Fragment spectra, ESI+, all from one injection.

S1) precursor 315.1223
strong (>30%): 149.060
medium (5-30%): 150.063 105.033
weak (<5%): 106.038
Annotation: Fragments: 149.060 C9H9O2+, 105.033 C7H5O+. Likely Diethylene glycol dibenzoate, O=C(OCCOCCOC(=O)c1ccccc1)c1ccccc1 or a close isomer (C18H18O5, [M+H]+). Observed at 0.6 min.
Possible structures for C18H18O5 [M+H]+ (probability): Diethylene glycol dibenzoate, O=C(OCCOCCOC(=O)c1ccccc1)c1ccccc1 (0.42); not listed (0.58)

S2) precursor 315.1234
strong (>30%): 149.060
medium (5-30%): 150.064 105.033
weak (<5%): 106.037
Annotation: Likely Diethylene glycol dibenzoate, O=C(OCCOCCOC(=O)c1ccccc1)c1ccccc1 or a close isomer (C18H18O5, [M+H]+). Observed at 1.2 min.
Possible structures for C18H18O5 [M+H]+ (probability): Diethylene glycol dibenzoate, O=C(OCCOCCOC(=O)c1ccccc1)c1ccccc1 (0.42); not listed (0.58)

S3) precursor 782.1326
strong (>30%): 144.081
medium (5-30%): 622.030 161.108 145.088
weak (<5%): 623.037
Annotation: Small ions: 161.108 C10H13N2+, 144.081 C10H10N+. Observed at 1.3 min.

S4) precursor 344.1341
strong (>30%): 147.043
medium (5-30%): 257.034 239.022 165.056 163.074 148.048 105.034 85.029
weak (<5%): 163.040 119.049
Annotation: C15H22NO8+; most likely C15H18O8 as [M+NH4]+. No structure assigned. A better scan would help confirm this. Observed at 2.0 min.

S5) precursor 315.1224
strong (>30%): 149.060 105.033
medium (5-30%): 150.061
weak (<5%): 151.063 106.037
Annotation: Likely Diethylene glycol dibenzoate, O=C(OCCOCCOC(=O)c1ccccc1)c1ccccc1 or a close isomer (C18H18O5, [M+H]+). Observed at 2.2 min.
Possible structures for C18H18O5 [M+H]+ (probability): Diethylene glycol dibenzoate, O=C(OCCOCCOC(=O)c1ccccc1)c1ccccc1 (0.42); not listed (0.58)

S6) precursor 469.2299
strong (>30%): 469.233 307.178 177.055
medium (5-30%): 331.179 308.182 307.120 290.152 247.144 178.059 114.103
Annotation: Losses from the precursor: C6H10O5 to 307.178. C21H33N4O8+; most likely C21H32N4O8 as [M+H]+. No structure assigned. Observed at 2.8 min.

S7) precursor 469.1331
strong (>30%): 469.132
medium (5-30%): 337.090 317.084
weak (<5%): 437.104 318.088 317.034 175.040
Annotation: Losses from the precursor: C5H8O4 to 337.090. Main product ions: 437.104 C18H22NaO11+, 317.084 C11H18NaO9+, 175.040 C10H7O3+. Likely Gaultherin, COC(=O)c1ccccc1OC1OC(COC2OCC(O)C(O)C2O)C(O)C(O)C1O or a close isomer (C19H26O12, [M+Na]+). Likely class: Organooxygen compounds. Observed at 3.4 min.
Possible structures for C19H26O12 [M+Na]+ (probability): Gaultherin, COC(=O)c1ccccc1OC1OC(COC2OCC(O)C(O)C2O)C(O)C(O)C1O (0.40); not listed (0.60)

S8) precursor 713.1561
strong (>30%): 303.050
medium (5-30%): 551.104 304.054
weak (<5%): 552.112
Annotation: Losses from the precursor: C6H10O5 to 551.104. Tentatively O=C(O)CC(=O)OCC1OC(Oc2c(-c3ccc(OC4OC(CO)C(O)C(O)C4O)c(O)c3)oc3cc(O)cc(O)c3c2=O)C(O)C(O)C1O or a related isomer (C30H32O20, [M+H]+). Likely class: Flavonoids. Observed at 3.5 min.
Possible structures for C30H32O20 [M+H]+ (probability): O=C(O)CC(=O)OCC1OC(Oc2c(-c3ccc(OC4OC(CO)C(O)C(O)C4O)c(O)c3)oc3cc(O)cc(O)c3c2=O)C(O)C(O)C1O (0.12); not listed (0.88)

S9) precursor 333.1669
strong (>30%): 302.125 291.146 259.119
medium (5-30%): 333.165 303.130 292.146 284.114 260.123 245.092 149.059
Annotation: Losses from the precursor: CH5N to 302.125. C15H21N6O3+; most likely C15H20N6O3 as [M+H]+. No structure assigned. Observed at 3.6 min.

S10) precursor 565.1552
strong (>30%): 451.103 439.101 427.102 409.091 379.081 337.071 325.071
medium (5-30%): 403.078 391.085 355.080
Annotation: Peaks explained: 451.103 C24H19O9+, 439.101 C23H19O9+, 427.102 C22H19O9+, 355.080 C19H15O7+, 337.071 C19H13O6+, 325.071 C18H13O6+. Ion formula C26H29O14+; adduct and structure open. Likely class: Flavonoids. Observed at 3.6 min.

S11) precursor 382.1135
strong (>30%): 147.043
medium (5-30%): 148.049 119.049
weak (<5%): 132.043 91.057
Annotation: Best ion formula, uncertain: C17H20NO9+. Observed at 3.7 min.

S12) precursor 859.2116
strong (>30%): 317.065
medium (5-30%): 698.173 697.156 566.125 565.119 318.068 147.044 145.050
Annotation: Fragments: 565.119 C25H25O15+, 317.065 C16H13O7+, 147.044 C9H7O2+, 145.050 C6H9O4+. C36H43O24+; most likely C36H42O24 as [M+H]+. No structure assigned. Likely class: Flavonoids. Observed at 3.7 min.

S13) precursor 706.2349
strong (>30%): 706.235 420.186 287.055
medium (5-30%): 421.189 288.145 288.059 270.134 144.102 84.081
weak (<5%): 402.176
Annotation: C33H40NO16+; most likely C33H39NO16 as [M+H]+. No structure assigned. Likely class: Flavonoids. Observed at 3.8 min.

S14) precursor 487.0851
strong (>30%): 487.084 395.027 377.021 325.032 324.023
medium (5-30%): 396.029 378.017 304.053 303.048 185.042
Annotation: Losses from the precursor: C6H10O5 to 325.032. Ion formula C21H20NaO12+; adduct and structure open. Likely class: Flavonoids. Observed at 3.8 min.

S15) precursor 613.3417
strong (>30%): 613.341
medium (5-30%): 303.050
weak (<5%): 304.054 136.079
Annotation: Best ion formula, uncertain: C26H54NaO14+. This ion alone may not settle the call. Observed at 3.9 min.

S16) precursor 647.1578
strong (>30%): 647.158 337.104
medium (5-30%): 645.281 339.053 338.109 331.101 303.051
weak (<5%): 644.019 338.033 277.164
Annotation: Tentatively COc1c(-c2ccc(O)c(O)c2)oc2cc(OC3OC(COC4OC(C)C(O)C(O)C4O)C(O)C(O)C3O)cc(O)c2c1=O or a related isomer (C28H32O16, [M+Na]+). Likely class: Flavonoids. A better scan would help confirm this. Observed at 4.0 min.

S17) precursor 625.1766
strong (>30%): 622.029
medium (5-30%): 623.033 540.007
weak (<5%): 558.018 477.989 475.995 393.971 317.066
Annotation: Ion formula C28H33O16+; adduct and structure open. Some main peaks are unassigned, so the spectrum may be mixed. Observed at 4.0 min.

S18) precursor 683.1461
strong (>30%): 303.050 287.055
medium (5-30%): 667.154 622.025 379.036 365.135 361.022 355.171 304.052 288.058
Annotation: C29H31O19+; most likely C29H30O19 as [M+H]+. No structure assigned. Likely class: Flavonoids. Observed at 4.1 min.

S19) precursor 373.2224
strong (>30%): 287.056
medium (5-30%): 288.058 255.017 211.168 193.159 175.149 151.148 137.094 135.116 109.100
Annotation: Losses from the precursor: C6H12O6 to 193.159. Ion formula C19H33O7+; adduct and structure open. A better scan would help confirm this. Some main peaks are unassigned, so the spectrum may be mixed. Observed at 4.1 min.

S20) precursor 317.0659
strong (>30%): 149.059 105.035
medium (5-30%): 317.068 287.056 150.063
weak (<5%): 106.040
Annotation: Best ion formula, uncertain: C16H13O7+. Observed at 4.1 min.

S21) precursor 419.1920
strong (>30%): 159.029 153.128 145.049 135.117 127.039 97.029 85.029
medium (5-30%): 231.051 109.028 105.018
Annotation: Peaks explained: 145.049 C6H9O4+, 127.039 C6H7O3+. C19H31O10+; most likely C19H30O10 as [M+H]+. No structure assigned. Observed at 4.3 min.
Possible structures for C19H30O10 [M+H]+ (probability): CC(C)C1=CC(OC2OC(COC(=O)CC(=O)O)C(O)C(O)C2O)C(C)(O)CC1 (0.10); CC(C)C1=C(OC2OC(COC(=O)CC(=O)O)C(O)C(O)C2O)CC(C)(O)CC1 (0.05); not listed (0.85)

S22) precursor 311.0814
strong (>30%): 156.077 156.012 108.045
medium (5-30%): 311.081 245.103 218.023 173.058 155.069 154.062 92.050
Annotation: Fragments: 156.077 C6H10N3O2+, 156.012 C6H6NO2S+. Likely Sulfadimethoxine, COc1cc(NS(=O)(=O)c2ccc(N)cc2)nc(OC)n1 (C12H14N4O4S, [M+H]+). Likely class: Benzene and substituted derivatives. Observed at 4.4 min.
Possible structures for C12H14N4O4S [M+H]+ (probability): Sulfadimethoxine, COc1cc(NS(=O)(=O)c2ccc(N)cc2)nc(OC)n1 (0.79); sulphamoprine, COc1cc(OC)nc(NS(=O)(=O)c2ccc(N)cc2)n1 (0.09); Sulfadoxine, COc1ncnc(NS(=O)(=O)c2ccc(N)cc2)c1OC (0.05); not listed (0.07)

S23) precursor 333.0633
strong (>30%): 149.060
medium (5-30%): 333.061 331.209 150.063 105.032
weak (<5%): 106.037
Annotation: Likely Sulfadimethoxine, COc1cc(NS(=O)(=O)c2ccc(N)cc2)nc(OC)n1 (C12H14N4O4S, [M+Na]+). Likely class: Benzene and substituted derivatives. This ion alone may not settle the call. Observed at 4.4 min.

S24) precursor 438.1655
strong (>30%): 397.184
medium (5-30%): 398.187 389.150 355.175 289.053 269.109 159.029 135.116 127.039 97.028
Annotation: Small ions: 135.116 C10H15+. Observed at 4.4 min.

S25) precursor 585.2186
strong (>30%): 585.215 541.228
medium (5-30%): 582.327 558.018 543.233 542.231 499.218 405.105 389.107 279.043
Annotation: Losses from the precursor: CO2 to 541.228, C3H2O3 to 499.218. C25H38NaO14+; most likely C25H38O14 as [M+Na]+. No structure assigned. Observed at 4.6 min.

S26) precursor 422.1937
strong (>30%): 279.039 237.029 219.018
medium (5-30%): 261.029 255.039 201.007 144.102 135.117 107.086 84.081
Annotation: Small ions: 135.117 C10H15+, 107.086 C8H11+, 84.081 C5H10N+. Possible markers: 84.081 (lysine or pipecolate immonium). Observed at 4.6 min.

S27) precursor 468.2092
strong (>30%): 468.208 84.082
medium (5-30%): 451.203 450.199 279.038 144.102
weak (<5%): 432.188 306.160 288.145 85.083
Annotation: Losses from the precursor: H2O to 450.199, 2 H2O to 432.188, C6H12O6 to 288.145, C12H20O10 to 144.102. Assigned ions: 450.199 C19H32NO11+, 288.145 C13H22NO6+, 144.102 C7H14NO2+, 84.082 C5H10N+. Best ion formula, uncertain: C19H34NO12+. Observed at 4.6 min.

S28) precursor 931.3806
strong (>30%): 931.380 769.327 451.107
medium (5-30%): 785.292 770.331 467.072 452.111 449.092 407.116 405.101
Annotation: Losses from the precursor: C6H10O5 to 769.327. Best ion formula, uncertain: C41H64NaO22+. Observed at 4.7 min.

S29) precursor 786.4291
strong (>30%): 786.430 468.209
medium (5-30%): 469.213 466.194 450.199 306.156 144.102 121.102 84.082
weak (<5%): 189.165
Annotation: Small ions: 144.102 C7H14NO2+, 121.102 C9H13+, 84.082 C5H10N+. Observed at 4.7 min.

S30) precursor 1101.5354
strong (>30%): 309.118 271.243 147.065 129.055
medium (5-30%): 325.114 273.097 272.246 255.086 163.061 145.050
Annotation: Peaks explained: 309.118 C12H21O9+, 273.097 C12H17O7+, 271.243 C20H31+, 147.065 C6H11O4+, 145.050 C6H9O4+, 129.055 C6H9O3+. Tentatively C=CC(C)(CCC=C(C)CCC=C(C)CCC=C(C)COC1OC(COC2OC(C)C(O)C(O)C2O)C(O)C(O)C1OC1OC(CO)C(O)C(O)C1O)OC1OC(CO)C(OC2OC(CO)C(O)C(O)C2O)C(O)C1O or a related isomer (C50H84O26, [M+H]+). Likely class: Prenol lipids. Observed at 4.8 min.
Possible structures for C50H84O26 [M+H]+ (probability): C=CC(C)(CCC=C(C)CCC=C(C)CCC=C(C)COC1OC(COC2OC(C)C(O)C(O)C2O)C(O)C(O)C1OC1OC(CO)C(O)C(O)C1O)OC1OC(CO)C(O)C(O)C1OC1OC(CO)C(O)C(O)C1O (0.20); Capsianoside III, C=CC(C)(CCC=C(C)CCC=C(C)CCC=C(C)COC1OC(CO)C(O)C(O)C1OC1OC(COC2OC(C)C(O)C(O)C2O)C(O)C(O)C1O)OC1OC(CO)C(O)C(O)C1OC1OC(CO)C(O)C(O)C1O (0.17); C=CC(C)(CCC=C(C)CCC=C(C)CCC=C(C)COC1OC(COC2OC(C)C(O)C(O)C2O)C(O)C(O)C1OC1OC(CO)C(O)C(O)C1O)OC1OC(CO)C(OC2OC(CO)C(O)C(O)C2O)C(O)C1O (0.05); C=CC(C)(CCC=C(C)CCC=C(C)C(O)CC=C(C)COC1OC(COC2OC(C)C(O)C(O)C2O)C(OC2OC(C)C(O)C(O)C2O)C(O)C1O)OC1OC(CO)C(O)C(O)C1OC1OC(CO)C(O)C(O)C1O (0.04); not listed (0.54)

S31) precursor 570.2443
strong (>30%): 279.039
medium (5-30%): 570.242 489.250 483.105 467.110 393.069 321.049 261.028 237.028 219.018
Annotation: Unassigned. Observed at 4.8 min.

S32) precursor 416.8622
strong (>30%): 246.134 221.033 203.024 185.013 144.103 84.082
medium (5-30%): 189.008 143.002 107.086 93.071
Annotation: Small ions: 144.103 C7H14NO2+, 107.086 C8H11+, 84.082 C5H10N+. Possible markers: 84.082 (lysine or pipecolate immonium). Observed at 4.8 min.

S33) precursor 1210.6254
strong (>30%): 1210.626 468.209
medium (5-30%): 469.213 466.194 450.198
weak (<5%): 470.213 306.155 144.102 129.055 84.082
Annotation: Fragment formulas: 468.209 C19H34NO12+, 466.194 C19H32NO12+, 450.198 C19H32NO11+. Best ion formula, uncertain: C57H96NO26+. Observed at 4.8 min.

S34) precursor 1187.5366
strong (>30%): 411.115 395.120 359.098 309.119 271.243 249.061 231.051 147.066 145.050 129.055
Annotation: Small ions: 129.055 C6H9O3+. Observed at 4.8 min.

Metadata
Source given for the study: food metagenome
Mass spectrometer: maXis
Sample metadata: material: blood orange peel; setting: food; extract: ethanol; food type: Orange_peel; method: C18 RP-UHPLC, positive mode, Bruker maXis Impact
Data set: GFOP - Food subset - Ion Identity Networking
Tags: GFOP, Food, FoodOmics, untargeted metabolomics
